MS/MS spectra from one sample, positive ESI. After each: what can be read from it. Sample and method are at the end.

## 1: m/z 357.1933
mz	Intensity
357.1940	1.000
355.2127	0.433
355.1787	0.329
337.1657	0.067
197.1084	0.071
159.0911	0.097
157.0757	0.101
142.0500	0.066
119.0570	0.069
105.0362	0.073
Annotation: Low-mass fragments fit 157.0757 C10H9N2+, 142.0500 C6H8NO3+. RT 167 s.

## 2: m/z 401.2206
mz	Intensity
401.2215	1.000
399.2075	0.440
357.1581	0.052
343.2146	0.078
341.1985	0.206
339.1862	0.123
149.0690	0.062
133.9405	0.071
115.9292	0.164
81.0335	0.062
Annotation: Precursor loses C2H4O2 to 341.1985. Low-mass fragments fit 81.0335 C5H5O+. RT 167 s.

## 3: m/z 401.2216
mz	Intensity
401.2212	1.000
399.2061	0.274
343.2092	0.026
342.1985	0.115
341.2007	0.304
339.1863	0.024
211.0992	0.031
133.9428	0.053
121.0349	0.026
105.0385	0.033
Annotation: Precursor loses C2H4O2 to 341.2007. RT 170 s.

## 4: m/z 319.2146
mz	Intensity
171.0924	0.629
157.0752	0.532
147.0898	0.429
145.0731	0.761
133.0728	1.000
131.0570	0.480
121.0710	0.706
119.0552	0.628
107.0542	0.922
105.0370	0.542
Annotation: No confident match or formula. RT 172 s.

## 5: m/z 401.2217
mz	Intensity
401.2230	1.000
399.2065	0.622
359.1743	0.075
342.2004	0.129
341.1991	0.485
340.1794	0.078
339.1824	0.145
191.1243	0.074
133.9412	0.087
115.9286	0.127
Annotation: Precursor loses C3H6 to 359.1743, C2H4O2 to 341.1991. RT 174 s.

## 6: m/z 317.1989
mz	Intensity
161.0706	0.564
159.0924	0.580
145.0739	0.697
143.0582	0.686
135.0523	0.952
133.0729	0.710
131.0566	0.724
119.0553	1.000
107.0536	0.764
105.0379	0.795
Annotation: No confident match or formula. RT 177 s.

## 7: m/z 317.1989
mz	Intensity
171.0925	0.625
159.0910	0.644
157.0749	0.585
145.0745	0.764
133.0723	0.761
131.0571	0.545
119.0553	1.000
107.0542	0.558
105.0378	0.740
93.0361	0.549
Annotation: Not annotated. RT 178 s.

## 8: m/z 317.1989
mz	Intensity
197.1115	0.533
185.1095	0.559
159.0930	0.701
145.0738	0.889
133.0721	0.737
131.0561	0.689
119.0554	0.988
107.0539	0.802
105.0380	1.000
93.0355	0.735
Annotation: No annotation. RT 181 s.

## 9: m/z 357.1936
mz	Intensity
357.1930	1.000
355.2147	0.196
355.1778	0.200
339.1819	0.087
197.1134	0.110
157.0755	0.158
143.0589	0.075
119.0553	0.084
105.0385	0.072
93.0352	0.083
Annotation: Precursor loses H2O to 339.1819. Low-mass fragments fit 157.0755 C10H9N2+. RT 183 s.

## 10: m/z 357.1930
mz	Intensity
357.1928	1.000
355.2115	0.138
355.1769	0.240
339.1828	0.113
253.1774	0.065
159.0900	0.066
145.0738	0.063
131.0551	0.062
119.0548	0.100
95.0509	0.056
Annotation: Precursor loses H2O to 339.1828. RT 185 s.

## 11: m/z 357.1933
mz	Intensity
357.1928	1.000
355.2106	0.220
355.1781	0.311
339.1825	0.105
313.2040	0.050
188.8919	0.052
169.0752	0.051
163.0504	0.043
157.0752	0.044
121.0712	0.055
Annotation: Precursor loses H2O to 339.1825. RT 188 s.

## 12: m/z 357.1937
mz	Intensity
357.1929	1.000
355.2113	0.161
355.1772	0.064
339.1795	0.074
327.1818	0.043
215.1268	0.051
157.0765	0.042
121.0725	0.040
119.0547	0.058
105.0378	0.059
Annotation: Precursor loses CH2O to 327.1818. Low-mass fragments fit 157.0765 C10H9N2+. RT 190 s.

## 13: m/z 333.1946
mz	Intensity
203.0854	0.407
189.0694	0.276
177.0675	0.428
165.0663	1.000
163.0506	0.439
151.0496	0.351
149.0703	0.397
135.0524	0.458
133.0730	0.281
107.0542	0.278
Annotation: Unknown. RT 195 s.

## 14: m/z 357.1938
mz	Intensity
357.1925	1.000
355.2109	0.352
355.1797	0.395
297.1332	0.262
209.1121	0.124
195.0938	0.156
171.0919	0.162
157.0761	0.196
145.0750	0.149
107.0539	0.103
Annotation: Low-mass fragments fit 171.0919 C11H11N2+, 157.0761 C10H9N2+. RT 198 s.

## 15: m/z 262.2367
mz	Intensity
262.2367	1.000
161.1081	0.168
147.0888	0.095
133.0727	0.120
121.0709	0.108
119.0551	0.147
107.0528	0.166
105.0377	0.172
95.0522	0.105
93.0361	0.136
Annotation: No annotation. RT 199 s.

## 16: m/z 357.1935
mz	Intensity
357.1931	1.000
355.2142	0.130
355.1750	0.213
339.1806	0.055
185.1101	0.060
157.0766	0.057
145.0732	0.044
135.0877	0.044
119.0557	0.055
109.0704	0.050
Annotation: Not annotated. RT 201 s.

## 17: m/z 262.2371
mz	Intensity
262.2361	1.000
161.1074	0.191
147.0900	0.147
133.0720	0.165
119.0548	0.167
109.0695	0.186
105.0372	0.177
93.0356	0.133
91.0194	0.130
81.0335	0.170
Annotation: Not annotated. RT 203 s.

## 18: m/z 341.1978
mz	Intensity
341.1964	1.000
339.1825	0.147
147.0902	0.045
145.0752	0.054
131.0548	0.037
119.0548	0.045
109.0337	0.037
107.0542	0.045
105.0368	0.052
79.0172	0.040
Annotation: Unknown. RT 203 s.

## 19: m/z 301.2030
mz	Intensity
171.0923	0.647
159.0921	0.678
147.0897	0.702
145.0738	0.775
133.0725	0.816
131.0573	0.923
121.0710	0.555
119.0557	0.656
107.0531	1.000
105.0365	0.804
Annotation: Low-mass fragments fit 171.0923 C11H11N2+, 159.0921 C10H11N2+. RT 203 s.

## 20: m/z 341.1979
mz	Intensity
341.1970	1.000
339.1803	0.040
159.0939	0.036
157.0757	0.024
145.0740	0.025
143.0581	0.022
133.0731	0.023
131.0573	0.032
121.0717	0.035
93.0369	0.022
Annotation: Low-mass fragments fit 157.0757 C10H9N2+. RT 205 s.

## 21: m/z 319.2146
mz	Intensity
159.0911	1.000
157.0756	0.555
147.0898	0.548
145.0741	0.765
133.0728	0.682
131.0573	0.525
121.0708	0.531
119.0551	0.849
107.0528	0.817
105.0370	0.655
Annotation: Low-mass fragments fit 159.0911 C10H11N2+, 157.0756 C10H9N2+. RT 205 s.

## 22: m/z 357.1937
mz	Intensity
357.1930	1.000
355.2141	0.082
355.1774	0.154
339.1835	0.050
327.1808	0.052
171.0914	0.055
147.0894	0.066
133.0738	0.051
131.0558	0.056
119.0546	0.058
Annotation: Precursor loses H2O to 339.1835. Low-mass fragments fit 171.0914 C11H11N2+. RT 205 s.

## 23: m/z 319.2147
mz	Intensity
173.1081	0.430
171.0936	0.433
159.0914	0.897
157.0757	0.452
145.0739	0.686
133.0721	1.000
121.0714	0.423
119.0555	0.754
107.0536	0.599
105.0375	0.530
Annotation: Low-mass fragments fit 159.0914 C10H11N2+, 157.0757 C10H9N2+. RT 206 s.

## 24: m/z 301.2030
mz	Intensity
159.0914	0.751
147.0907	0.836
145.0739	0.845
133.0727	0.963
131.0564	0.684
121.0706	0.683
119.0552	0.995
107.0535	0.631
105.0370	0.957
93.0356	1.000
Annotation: Low-mass fragments fit 159.0914 C10H11N2+. RT 206 s.

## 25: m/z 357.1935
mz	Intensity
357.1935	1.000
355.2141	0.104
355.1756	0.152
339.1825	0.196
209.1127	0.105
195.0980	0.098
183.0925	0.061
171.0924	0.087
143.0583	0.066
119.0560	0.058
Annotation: Precursor loses H2O to 339.1825. RT 207 s.

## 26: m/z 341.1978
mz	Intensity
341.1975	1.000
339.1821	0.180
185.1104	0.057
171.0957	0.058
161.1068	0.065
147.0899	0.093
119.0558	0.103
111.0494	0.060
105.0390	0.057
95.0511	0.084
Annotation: Low-mass fragments fit 161.1068 C10H13N2+. RT 208 s.

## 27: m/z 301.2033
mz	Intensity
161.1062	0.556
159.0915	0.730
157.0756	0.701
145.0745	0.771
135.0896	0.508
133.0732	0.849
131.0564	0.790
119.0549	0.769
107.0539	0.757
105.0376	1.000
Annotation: Low-mass fragments fit 159.0915 C10H11N2+, 157.0756 C10H9N2+. RT 208 s.

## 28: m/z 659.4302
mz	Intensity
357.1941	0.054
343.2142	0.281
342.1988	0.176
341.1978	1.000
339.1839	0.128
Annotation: Tentative composition C40H60NaO6+. A better scan would help confirm this. RT 209 s.

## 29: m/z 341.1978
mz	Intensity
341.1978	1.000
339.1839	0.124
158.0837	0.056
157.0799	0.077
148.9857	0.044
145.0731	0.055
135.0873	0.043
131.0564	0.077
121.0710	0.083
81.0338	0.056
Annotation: Low-mass fragments fit 81.0338 C5H5O+. RT 209 s.

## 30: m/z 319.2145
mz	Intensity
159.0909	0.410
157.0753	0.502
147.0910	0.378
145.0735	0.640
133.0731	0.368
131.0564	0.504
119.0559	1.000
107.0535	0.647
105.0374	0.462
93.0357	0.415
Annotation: Unassigned. RT 209 s.

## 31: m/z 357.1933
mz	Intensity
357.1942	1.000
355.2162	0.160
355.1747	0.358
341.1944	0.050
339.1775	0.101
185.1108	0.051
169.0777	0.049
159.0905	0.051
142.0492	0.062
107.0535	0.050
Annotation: Unassigned. RT 211 s.

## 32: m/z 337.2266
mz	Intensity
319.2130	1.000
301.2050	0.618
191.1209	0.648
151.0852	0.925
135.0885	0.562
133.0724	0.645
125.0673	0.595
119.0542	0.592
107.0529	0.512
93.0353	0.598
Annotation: Tentative composition C22H29N2O+. A better scan would help confirm this. Some main peaks are unassigned, so the spectrum may be mixed. RT 213 s.

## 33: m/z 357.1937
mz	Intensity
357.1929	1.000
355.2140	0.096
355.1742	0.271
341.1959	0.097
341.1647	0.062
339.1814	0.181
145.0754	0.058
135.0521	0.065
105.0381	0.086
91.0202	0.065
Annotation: Precursor loses H2O to 339.1814. RT 214 s.

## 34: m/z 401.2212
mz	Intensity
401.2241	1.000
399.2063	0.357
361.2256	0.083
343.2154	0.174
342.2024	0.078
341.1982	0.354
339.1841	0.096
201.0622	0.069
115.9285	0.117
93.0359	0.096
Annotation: Precursor loses C2H4O2 to 341.1982. RT 215 s.

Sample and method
Sample origin: Sarcophyton glaucum
Instrument: maXis
Sample metadata: strain: S. glaucum clade F; material: soft coral crude extract; latitude and longitude as deposited: 6.98 N, 134.22 E; extract: dichloromethane-methanol (1:1); method: C18 reverse phase, ESI positive, maXis; setting: Peleliu
Project: Sarcophyton coral samples from Palau
